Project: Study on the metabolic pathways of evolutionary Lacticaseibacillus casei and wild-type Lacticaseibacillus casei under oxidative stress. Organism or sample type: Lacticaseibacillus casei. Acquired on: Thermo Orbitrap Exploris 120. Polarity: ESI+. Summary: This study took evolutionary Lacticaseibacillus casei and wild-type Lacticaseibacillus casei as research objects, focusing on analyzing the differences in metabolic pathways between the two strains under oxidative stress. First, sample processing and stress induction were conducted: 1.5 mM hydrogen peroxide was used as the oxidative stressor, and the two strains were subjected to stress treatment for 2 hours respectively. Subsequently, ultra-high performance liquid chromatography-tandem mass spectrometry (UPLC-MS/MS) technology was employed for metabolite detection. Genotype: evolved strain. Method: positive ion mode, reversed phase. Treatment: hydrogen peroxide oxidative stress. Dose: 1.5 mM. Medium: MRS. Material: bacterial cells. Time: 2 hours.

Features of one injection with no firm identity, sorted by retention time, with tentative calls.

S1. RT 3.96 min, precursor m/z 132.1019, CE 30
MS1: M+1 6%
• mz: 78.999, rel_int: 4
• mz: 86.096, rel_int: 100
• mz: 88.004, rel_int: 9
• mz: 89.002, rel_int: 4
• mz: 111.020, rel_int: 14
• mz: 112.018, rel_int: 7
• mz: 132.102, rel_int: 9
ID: Likely formula C6H13NO2 ([M+H]+, ion C6H14NO2+). Class: Carboxylic acids and derivatives. A better scan would help confirm this. (p = 0.93).
Candidates for C6H13NO2 [M+H]+, with the chance of each: 12% Leucine, CC(C)CC(N)C(=O)O; 6% Isoleucine, CCC(C)C(N)C(=O)O; 4% Norleucine, CCCCC(N)C(=O)O; 78% something else
Annotated peaks: 132.102 = precursor; 86.096 = C5H12N+ (loss of CH2O2)

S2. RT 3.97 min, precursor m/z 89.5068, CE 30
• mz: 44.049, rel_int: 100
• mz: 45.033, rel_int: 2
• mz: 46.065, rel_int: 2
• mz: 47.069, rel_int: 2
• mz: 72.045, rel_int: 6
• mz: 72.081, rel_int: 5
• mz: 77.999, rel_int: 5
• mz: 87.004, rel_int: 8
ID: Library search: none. Formula: undetermined. The spectrum may be mixed.

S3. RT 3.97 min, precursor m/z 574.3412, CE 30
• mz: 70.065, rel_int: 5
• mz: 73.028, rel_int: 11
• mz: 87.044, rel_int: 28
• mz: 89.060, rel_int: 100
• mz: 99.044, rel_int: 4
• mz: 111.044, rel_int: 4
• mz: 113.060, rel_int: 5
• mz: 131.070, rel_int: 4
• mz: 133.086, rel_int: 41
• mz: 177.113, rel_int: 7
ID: Likely formula C25H48O13 ([M+NH4]+, ion C25H52NO13+). (p = 0.76) The spectrum may be mixed.
Annotated peaks: 177.113 = C8H17O4+; 133.086 = C6H13O3+; 113.060 = C6H9O2+; 111.044 = C6H7O2+; 99.044 = C5H7O2+; 89.060 = C4H9O2+; 87.044 = C4H7O2+; 73.028 = C3H5O2+

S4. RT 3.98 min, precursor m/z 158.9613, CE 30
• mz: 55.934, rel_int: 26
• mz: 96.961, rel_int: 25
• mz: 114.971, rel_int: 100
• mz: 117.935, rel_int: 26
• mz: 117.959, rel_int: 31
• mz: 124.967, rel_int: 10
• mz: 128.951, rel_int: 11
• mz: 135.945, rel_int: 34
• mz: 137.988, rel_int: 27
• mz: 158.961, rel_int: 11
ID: Likely inorganic or metal-containing ion. (p = 0.80)

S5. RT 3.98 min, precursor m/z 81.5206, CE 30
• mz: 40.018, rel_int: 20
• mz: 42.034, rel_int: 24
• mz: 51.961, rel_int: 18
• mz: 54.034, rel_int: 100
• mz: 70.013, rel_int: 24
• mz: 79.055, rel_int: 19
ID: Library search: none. Formula: undetermined.

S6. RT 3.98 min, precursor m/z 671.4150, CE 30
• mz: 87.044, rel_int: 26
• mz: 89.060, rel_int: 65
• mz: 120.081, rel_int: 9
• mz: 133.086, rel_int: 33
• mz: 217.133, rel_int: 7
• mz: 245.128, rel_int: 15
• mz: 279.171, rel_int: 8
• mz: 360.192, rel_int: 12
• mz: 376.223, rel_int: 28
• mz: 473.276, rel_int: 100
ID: Tentatively CC(C)CC(NC(=O)C(Cc1ccccc1)NC(=O)C1CCCN1C(=O)C1CCCN1C(=O)C(NC(=O)C(N)C(C)C)C(C)C)C(=O)O or a related isomer (C35H54N6O7, [M+H]+). (p = 0.51).
Candidates for C35H54N6O7 [M+H]+, with the chance of each: 26% CC(C)CC(NC(=O)C(Cc1ccccc1)NC(=O)C1CCCN1C(=O)C1CCCN1C(=O)C(NC(=O)C(N)C(C)C)C(C)C)C(=O)O; 6% CCC(C)C(NC(=O)C(Cc1ccccc1)NC(=O)C1CCCN1C(=O)C1CCCN1C(=O)C(NC(=O)C(N)C(C)C)C(C)C)C(=O)O (in silico); 68% something else
Annotated peaks: 473.276 = C25H37N4O5+; 376.223 = C20H30N3O4+; 360.192 = C19H26N3O4+; 279.171 = C15H23N2O3+; 245.128 = C14H17N2O2+; 217.133 = C13H17N2O+; 120.081 = C8H10N+; 87.044 = C4H7O2+

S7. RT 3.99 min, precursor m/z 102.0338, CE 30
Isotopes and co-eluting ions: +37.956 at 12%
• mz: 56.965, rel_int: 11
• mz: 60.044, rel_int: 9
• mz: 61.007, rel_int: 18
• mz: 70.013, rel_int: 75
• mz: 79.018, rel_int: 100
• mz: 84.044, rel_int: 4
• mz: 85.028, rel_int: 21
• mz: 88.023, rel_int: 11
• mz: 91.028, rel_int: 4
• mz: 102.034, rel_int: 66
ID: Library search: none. Formula: undetermined.

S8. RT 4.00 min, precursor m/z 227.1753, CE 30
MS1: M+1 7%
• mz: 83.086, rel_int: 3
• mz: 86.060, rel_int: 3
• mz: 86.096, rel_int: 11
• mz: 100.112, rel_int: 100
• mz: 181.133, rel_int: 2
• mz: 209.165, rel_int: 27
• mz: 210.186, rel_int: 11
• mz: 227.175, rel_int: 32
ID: [M+H]+ of C12H22N2O2; best candidate, uncertain: 1,8-diazacyclotetradecane-2,7-dione, O=C1CCCCC(=O)NCCCCCCN1. (p = 0.51).
Candidates for C12H22N2O2 [M+H]+, with the chance of each: 51% 1,8-diazacyclotetradecane-2,7-dione, O=C1CCCCC(=O)NCCCCCCN1; 49% something else
Annotated peaks: 227.175 = precursor; 209.165 = C12H21N2O+ (loss of H2O); 100.112 = C6H14N+; 86.096 = C5H12N+

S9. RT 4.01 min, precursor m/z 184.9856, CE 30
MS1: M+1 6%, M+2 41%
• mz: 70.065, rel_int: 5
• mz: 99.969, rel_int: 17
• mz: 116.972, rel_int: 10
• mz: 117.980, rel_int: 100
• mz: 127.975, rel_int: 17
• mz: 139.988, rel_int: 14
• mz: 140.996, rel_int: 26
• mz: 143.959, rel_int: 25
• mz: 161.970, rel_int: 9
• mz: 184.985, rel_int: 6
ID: Likely inorganic or metal-containing ion. (p = 0.80)

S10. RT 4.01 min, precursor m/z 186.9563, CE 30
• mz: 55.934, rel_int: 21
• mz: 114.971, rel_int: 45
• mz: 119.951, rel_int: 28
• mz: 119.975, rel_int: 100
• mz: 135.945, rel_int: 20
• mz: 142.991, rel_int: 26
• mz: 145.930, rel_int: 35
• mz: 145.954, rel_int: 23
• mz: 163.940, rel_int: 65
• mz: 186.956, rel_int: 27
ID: Likely inorganic or metal-containing ion. (p = 0.80)

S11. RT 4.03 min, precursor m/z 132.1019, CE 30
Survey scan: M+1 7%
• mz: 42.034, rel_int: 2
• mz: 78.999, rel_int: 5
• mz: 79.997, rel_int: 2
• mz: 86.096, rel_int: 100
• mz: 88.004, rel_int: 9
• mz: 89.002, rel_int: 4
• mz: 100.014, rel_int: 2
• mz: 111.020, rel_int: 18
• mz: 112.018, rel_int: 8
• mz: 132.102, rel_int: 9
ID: Likely formula C6H13NO2 ([M+H]+, ion C6H14NO2+). Class: Carboxylic acids and derivatives. A better scan would help confirm this. (p = 0.93).
Candidates for C6H13NO2 [M+H]+, with the chance of each: 12% Leucine, CC(C)CC(N)C(=O)O; 6% Isoleucine, CCC(C)C(N)C(=O)O; 4% Norleucine, CCCCC(N)C(=O)O; 78% something else
Annotated peaks: 132.102 = precursor; 86.096 = C5H12N+ (loss of CH2O2)

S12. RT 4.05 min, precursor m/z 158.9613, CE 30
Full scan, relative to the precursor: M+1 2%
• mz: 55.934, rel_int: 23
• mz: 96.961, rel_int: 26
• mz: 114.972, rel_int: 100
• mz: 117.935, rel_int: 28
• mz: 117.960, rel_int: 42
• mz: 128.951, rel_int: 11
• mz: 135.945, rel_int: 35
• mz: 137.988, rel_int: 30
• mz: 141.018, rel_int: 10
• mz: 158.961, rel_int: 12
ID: Likely inorganic or metal-containing ion. (p = 0.80)

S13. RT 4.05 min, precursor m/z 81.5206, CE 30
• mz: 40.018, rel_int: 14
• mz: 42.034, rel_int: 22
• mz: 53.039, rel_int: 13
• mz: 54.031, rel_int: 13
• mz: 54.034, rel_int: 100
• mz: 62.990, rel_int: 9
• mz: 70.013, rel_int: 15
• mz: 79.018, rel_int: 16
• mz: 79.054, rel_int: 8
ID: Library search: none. Formula: undetermined.

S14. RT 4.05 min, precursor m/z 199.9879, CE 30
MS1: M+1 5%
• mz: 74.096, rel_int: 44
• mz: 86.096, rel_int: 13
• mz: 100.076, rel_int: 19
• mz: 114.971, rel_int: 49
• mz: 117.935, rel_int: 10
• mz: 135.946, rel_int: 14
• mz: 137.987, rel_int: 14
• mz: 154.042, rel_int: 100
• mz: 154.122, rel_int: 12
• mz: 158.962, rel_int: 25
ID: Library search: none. Formula: undetermined.

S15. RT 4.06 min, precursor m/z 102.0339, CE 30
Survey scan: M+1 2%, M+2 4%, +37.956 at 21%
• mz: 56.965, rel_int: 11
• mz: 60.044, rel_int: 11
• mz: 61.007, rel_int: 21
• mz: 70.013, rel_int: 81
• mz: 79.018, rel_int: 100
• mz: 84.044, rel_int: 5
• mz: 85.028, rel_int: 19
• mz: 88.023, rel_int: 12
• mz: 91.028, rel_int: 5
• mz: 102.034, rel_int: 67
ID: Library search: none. Formula: undetermined.

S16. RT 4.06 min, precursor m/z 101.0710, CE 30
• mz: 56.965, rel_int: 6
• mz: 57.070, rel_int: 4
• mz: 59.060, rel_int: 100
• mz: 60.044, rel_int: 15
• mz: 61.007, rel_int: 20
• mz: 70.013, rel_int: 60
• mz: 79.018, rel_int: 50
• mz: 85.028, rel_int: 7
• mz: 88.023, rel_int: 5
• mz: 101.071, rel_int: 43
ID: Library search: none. Formula: undetermined. Mass differences fit C2H2O to 59.060. By mass alone: 60.044 C2H6NO+, 59.060 C2H7N2+. The spectrum may be mixed.

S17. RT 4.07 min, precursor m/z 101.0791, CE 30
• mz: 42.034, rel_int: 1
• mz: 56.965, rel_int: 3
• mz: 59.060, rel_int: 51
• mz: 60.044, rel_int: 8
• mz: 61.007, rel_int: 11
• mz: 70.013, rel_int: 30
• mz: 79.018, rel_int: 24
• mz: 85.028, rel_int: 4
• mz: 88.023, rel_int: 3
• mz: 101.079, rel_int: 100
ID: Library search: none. Formula: undetermined. The spectrum may be mixed.

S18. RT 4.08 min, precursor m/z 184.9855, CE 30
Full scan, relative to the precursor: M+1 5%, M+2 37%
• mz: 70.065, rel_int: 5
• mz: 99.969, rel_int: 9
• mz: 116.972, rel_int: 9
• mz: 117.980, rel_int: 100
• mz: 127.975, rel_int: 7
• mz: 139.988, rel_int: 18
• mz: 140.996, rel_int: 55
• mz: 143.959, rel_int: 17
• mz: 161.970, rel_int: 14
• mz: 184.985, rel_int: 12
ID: Likely inorganic or metal-containing ion. (p = 0.80)

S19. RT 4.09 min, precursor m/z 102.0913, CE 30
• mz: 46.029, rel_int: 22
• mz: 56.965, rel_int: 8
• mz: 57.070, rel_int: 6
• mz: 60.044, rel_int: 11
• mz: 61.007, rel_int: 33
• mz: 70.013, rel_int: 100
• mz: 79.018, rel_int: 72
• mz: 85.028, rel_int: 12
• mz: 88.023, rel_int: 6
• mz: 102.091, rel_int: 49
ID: Best ion formula, uncertain: C5H12NO+. Much of the strong signal is not assigned to this ion. The spectrum may be mixed.

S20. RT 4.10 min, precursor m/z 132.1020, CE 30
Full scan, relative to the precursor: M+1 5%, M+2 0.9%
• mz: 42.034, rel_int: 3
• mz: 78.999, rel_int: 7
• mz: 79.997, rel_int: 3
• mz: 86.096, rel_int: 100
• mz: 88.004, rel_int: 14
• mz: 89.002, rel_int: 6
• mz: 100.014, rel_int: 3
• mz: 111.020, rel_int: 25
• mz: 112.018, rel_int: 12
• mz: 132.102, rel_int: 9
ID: Likely formula C6H13NO2 ([M+H]+, ion C6H14NO2+). Class: Carboxylic acids and derivatives. A better scan would help confirm this. (p = 0.93).
Candidates for C6H13NO2 [M+H]+, with the chance of each: 12% Leucine, CC(C)CC(N)C(=O)O; 6% Isoleucine, CCC(C)C(N)C(=O)O; 4% Norleucine, CCCCC(N)C(=O)O; 78% something else
Annotated peaks: 132.102 = precursor; 86.096 = C5H12N+ (loss of CH2O2)

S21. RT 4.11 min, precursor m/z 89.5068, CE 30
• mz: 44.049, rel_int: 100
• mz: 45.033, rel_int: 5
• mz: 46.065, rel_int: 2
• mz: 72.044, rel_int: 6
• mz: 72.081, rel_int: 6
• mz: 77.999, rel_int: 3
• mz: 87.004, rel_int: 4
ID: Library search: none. Formula: undetermined. The spectrum may be mixed.

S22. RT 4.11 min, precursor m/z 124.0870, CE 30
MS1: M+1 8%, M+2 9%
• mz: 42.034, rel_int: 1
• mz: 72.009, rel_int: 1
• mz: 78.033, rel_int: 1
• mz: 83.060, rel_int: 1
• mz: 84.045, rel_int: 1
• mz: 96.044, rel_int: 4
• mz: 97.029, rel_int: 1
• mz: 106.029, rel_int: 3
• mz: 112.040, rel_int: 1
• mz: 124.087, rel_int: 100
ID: Best ion formula, uncertain: C6H10N3+. A better scan would help confirm this.

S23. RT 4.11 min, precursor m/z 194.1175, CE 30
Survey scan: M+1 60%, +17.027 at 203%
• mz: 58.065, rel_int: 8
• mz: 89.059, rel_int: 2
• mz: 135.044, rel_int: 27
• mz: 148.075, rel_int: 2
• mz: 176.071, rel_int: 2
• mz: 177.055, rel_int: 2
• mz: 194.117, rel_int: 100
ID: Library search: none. Formula: undetermined. Mass differences fit C3H9N to 135.044. By mass alone: 89.059 C4H9O2+, 58.065 C3H8N+.

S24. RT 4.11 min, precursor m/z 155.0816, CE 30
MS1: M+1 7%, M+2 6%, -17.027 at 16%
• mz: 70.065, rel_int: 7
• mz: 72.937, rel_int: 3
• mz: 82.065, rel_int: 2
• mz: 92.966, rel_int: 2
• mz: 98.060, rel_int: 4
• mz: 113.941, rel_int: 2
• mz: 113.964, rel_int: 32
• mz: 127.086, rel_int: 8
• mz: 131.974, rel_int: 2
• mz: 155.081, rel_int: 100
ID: The ion is C7H11N2O2+.

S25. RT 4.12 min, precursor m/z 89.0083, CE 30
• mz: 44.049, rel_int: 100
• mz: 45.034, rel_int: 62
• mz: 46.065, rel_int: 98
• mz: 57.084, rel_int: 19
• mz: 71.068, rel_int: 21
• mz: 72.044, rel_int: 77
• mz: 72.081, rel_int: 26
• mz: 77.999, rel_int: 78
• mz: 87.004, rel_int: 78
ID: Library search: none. Formula: undetermined. The spectrum may be mixed.

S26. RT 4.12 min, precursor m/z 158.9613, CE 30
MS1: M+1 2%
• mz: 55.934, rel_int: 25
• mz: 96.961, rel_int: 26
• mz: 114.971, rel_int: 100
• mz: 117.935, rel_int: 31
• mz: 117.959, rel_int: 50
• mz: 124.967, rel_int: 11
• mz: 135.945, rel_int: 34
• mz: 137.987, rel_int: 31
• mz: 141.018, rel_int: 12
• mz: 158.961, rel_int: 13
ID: Likely inorganic or metal-containing ion. (p = 0.80)

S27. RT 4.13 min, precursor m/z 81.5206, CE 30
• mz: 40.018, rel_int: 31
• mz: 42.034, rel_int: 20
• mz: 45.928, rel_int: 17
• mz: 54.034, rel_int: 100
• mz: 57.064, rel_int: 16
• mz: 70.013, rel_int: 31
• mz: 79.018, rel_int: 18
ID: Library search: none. Formula: undetermined.

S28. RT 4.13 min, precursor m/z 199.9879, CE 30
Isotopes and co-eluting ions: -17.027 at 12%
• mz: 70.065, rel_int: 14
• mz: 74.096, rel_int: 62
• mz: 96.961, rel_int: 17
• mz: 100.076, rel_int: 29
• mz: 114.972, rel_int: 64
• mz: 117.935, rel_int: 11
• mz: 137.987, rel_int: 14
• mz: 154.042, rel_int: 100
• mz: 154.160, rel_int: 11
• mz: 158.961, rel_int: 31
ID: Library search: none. Formula: undetermined.

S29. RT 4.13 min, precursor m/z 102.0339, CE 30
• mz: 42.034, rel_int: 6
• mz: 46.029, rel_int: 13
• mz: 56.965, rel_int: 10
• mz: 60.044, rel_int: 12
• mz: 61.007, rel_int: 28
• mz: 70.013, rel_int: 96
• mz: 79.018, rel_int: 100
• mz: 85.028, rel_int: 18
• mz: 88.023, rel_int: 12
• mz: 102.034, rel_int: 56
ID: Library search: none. Formula: undetermined. The spectrum may be mixed.

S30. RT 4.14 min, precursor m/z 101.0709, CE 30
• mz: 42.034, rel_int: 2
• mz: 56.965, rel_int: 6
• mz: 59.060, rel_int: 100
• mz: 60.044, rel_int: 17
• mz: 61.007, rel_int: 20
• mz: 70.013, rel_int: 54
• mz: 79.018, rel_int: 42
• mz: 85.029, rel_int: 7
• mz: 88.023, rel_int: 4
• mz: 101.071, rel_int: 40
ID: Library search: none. Formula: undetermined. Mass differences fit C2H2O to 59.060. By mass alone: 60.044 C2H6NO+, 59.060 C2H7N2+. The spectrum may be mixed.
